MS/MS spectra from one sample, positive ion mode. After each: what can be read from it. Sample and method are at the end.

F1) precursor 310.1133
(60.0445,43) C2H6NO+
(68.0492,30)
(70.0651,1000) C4H8N+
(98.0599,192) C5H8NO+
(116.0706,170) C5H10NO2+
(121.0285,113) C7H5O2+
(126.0545,127) C6H8NO2+
(151.0395,33)
(167.0334,59)
(195.1125,113)
(197.0443,48) C9H9O5+
(213.1231,398)
(247.0126,32)
(274.0915,116)
What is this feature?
[M+H]+ of C11H19NO9; probably N-acetylneuraminate, CC(=O)NC1C(O)CC(O)(C(=O)O)OC1C(O)C(O)CO or a near isomer. RT = 1.4 min.
Chance of each structure for C11H19NO9 [M+H]+: Aceneuramic acid, CC(=O)NC(C(O)CC(=O)C(=O)O)C(O)C(O)C(O)CO 0.30 | N-acetylneuraminate, CC(=O)NC1C(O)CC(O)(C(=O)O)OC1C(O)C(O)CO 0.30 | 9-O-acetylneuraminic acid, CC(=O)OCC(O)C(O)C1OC(O)(C(=O)O)CC(O)C1N 0.07 | CC(=O)NC1C(O)CC(O)(C(=O)O)OC(C(O)CO)C1O 0.04 | CC(=O)NC1C(C(=O)O)OC(C(O)C(O)CO)C(O)C1O 0.04 | none of these 0.25

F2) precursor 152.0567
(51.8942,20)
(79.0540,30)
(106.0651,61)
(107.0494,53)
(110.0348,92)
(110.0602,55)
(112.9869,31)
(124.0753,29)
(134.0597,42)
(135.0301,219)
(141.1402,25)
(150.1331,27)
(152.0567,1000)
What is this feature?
The ion is C5H6N5O+. RT = 1.7 min

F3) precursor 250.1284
(60.0448,140) C2H6NO+
(82.9656,63)
(84.0443,688) C4H6NO+
(84.0806,66) C5H10N+
(96.0446,184) C5H6NO+
(97.0285,96) C5H5O2+
(98.0601,153) C5H8NO+
(126.0549,1000) C6H8NO2+
(138.0548,410) C7H8NO2+
(144.0660,276) C6H10NO3+
(186.0764,247) C8H12NO4+ (C2H8O2 lost)
(204.0860,311)
Which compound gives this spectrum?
[M+H]+ of C10H19NO6, probably CCOC1OC(CO)C(O)C(O)C1NC(C)=O. Class: Organooxygen compounds. RT = 1.7 min.
Chance of each structure for C10H19NO6 [M+H]+: CCOC1OC(CO)C(O)C(O)C1NC(C)=O 0.71 | none of these 0.29

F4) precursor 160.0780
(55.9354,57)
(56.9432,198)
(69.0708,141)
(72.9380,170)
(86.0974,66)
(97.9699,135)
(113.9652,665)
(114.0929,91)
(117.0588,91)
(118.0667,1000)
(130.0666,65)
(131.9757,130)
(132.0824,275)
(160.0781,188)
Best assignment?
Precursor loses CO to 132.0824, C2H2O to 118.0667. Low-mass fragments fit 86.0974 C5H12N+, 69.0708 C5H9+. RT = 3.0 min

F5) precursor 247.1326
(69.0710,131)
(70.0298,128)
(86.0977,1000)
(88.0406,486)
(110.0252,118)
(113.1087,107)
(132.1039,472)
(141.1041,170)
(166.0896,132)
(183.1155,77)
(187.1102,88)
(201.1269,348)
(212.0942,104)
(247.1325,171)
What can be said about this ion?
Precursor loses H2O + NH3 to 212.0942, CH2O2 to 201.1269. Low-mass fragments fit 70.0298 C3H4NO+. RT = 3.1 min

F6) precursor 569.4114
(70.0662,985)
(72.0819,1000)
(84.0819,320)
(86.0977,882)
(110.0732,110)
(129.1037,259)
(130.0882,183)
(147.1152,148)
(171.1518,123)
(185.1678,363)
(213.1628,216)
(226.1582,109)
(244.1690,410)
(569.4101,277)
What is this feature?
Low-mass fragments fit 84.0819 C5H10N+, 72.0819 C4H10N+, 70.0662 C4H8N+. Possible markers: 84.0819 (lysine or pipecolate immonium), 70.0662 (proline immonium). RT = 3.7 min

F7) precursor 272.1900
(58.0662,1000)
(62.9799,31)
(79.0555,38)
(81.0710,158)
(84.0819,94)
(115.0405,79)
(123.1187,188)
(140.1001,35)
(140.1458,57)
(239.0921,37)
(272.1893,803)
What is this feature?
Low-mass fragments fit 84.0819 C5H10N+, 81.0710 C6H9+. RT = 3.7 min

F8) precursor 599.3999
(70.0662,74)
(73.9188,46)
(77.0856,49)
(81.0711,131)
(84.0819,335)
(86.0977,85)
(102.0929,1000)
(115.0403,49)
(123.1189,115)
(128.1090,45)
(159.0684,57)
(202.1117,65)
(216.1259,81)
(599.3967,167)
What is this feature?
Low-mass fragments fit 84.0819 C5H10N+, 70.0662 C4H8N+. Possible markers: 84.0819 (lysine or pipecolate immonium). RT = 3.7 min

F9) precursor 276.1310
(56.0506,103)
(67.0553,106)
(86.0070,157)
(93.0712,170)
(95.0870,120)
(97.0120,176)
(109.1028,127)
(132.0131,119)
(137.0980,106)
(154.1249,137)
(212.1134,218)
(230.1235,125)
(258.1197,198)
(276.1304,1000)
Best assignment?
Precursor loses H2O to 258.1197, CH2O2 + H2O to 212.1134. Low-mass fragments fit 67.0553 C5H7+. RT = 4.0 min

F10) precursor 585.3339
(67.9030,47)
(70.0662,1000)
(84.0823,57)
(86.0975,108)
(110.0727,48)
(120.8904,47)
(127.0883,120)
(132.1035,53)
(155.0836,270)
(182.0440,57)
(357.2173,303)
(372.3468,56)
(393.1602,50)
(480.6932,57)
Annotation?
Low-mass fragments fit 86.0975 C5H12N+, 70.0662 C4H8N+. Possible markers: 70.0662 (proline immonium). RT = 4.2 min

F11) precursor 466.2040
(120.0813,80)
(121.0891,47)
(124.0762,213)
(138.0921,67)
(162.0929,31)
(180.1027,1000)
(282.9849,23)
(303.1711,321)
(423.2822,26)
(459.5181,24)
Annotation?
Low-mass fragments fit 138.0921 C8H12NO+, 124.0762 C7H10NO+, 120.0813 C8H10N+. RT = 4.8 min

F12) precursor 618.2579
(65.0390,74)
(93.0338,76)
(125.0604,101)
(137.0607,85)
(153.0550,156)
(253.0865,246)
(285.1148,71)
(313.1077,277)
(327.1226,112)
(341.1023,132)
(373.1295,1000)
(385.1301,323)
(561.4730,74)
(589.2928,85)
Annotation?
Ranked ion formulas (unconfirmed): C31H40NO12+ (83% of fragment height). Assuming C31H40NO12+: fragment formulas: 385.1301 C21H21O7+, 373.1295 C20H21O7+, 341.1023 C19H17O6+, 327.1226 C19H19O5+, 313.1077 C18H17O5+, 253.0865 C16H13O3+, 153.0550 C8H9O3+, 137.0607 C8H9O2+, 125.0604 C7H9O2+, 93.0338 C6H5O+, 65.0390 C5H5+. RT = 4.8 min

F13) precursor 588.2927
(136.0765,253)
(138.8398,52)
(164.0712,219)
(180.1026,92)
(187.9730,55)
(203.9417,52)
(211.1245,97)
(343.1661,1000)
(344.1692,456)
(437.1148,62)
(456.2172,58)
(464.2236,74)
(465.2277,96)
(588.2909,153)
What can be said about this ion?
Ion C33H39N4O6+, likely [M+H]+ of C33H38N4O6; structure open. The selected precursor is its M+1 isotope peak. RT = 4.9 min

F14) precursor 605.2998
(79.9576,57)
(105.0377,56)
(120.0814,82) C8H10N+
(122.0607,240) C7H8NO+
(138.0919,116) C8H12NO+
(164.0710,204) C9H10NO2+
(170.7903,64)
(180.1026,1000) C10H14NO2+
(301.1550,399) C17H21N2O3+
(372.4077,73)
(445.0781,56)
(482.2275,78)
(595.9022,64)
(601.5750,65)
What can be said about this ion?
Ion C33H41N4O7+, likely [M+H]+ of C33H40N4O7; structure open. Class: Tetrapyrroles and derivatives. RT = 5.2 min

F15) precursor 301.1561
(180.1017,98) C10H14NO2+
(241.1342,408) C15H17N2O+ (C2H4O2 lost)
(251.0599,72)
(283.1454,115) C17H19N2O2+ (H2O lost)
(301.1551,1000) C17H21N2O3+ precursor
What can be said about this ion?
Ion C17H21N2O3+, likely [M+H]+ of C17H20N2O3; structure open. RT = 5.6 min

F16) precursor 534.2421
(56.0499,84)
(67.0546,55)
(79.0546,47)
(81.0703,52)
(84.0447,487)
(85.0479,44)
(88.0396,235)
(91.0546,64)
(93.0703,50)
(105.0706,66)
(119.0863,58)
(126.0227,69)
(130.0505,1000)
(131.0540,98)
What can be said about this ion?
Low-mass fragments fit 130.0505 C5H8NO3+, 119.0863 C9H11+, 105.0706 C8H9+, 93.0703 C7H9+, 91.0546 C7H7+, 88.0396 C3H6NO2+, 84.0447 C4H6NO+, 81.0703 C6H9+, 67.0546 C5H7+, 56.0499 C3H6N+. Possible markers: 84.0447 (glutamate or glutamine fragment). RT = 5.7 min

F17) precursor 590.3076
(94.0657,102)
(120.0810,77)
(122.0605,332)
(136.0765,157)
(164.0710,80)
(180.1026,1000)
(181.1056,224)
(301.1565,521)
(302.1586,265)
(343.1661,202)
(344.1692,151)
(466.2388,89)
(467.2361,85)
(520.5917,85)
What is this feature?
Ion C33H41N4O6+, likely [M+H]+ of C33H40N4O6; structure open. The selected precursor is its M+1 isotope peak. RT = 6.0 min

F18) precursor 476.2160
(56.0500,80) C3H6N+
(67.0546,65) C5H7+
(69.0702,35)
(79.0546,75) C6H7+
(81.0705,43) C6H9+
(84.0448,360) C4H6NO+
(88.0396,55) C3H6NO2+
(91.0549,119) C7H7+
(93.0704,80) C7H9+
(95.0859,39)
(105.0706,73) C8H9+
(119.0860,114) C9H11+
(130.0505,1000) C5H8NO3+
(133.1017,52) C10H13+
What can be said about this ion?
Ion formula probably C21H34NO11+. RT = 6.1 min

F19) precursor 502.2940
(62.0604,98) C2H8NO+
(67.0546,88) C5H7+
(79.0543,48) C6H7+
(81.0702,55) C6H9+
(86.0968,286) C5H12N+
(91.0546,88) C7H7+
(93.0703,68) C7H9+
(95.0858,55) C7H11+
(104.1074,1000) C5H14NO+
(105.0704,42) C8H9+
(117.0705,37)
(119.0861,39)
(361.2757,133)
(443.2551,340) C21H41NaO6P+ (C2H5NO lost)
What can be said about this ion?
Tentatively the lipid LPC 15:1 (C23H46NO7P, [M+Na]+). This ion alone may not settle the call. RT = 7.7 min

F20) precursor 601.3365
(57.0704,407) C4H9+
(67.0547,63) C5H7+
(69.0701,74) C5H9+
(71.0859,281) C5H11+
(81.0342,57) C5H5O+
(81.0703,94) C6H9+
(83.0857,56) C6H11+
(85.1016,142) C6H13+
(95.0860,165) C7H11+
(98.9846,304) H4O4P+
(104.1075,53)
(109.1019,58) C8H13+
(155.0112,302) C3H8O5P+
(341.3062,1000) C21H41O3+
Best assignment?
Likely the lipid LPI 18:0 (C27H53O12P, [M+H]+). RT = 8.1 min

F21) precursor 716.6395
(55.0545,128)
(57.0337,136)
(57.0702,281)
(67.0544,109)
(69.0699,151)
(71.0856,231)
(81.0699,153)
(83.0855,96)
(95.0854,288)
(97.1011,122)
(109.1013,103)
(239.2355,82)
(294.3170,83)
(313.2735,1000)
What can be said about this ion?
Low-mass fragments fit 109.1013 C8H13+, 97.1011 C7H13+, 95.0854 C7H11+, 83.0855 C6H11+, 81.0699 C6H9+, 71.0856 C5H11+, 69.0699 C5H9+, 67.0544 C5H7+, 57.0702 C4H9+, 57.0337 C3H5O+, 55.0545 C4H7+. RT = 9.6 min

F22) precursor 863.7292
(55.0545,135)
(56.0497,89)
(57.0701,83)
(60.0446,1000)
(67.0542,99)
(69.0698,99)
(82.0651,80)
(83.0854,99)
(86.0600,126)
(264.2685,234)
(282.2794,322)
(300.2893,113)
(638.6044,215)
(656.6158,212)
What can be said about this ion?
Low-mass fragments fit 86.0600 C4H8NO+, 83.0854 C6H11+, 82.0651 C5H8N+, 69.0698 C5H9+, 67.0542 C5H7+, 60.0446 C2H6NO+, 57.0701 C4H9+, 56.0497 C3H6N+, 55.0545 C4H7+. RT = 9.8 min

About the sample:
Sample origin: Mus musculus
Mass spectrometer: Q Exactive
Project: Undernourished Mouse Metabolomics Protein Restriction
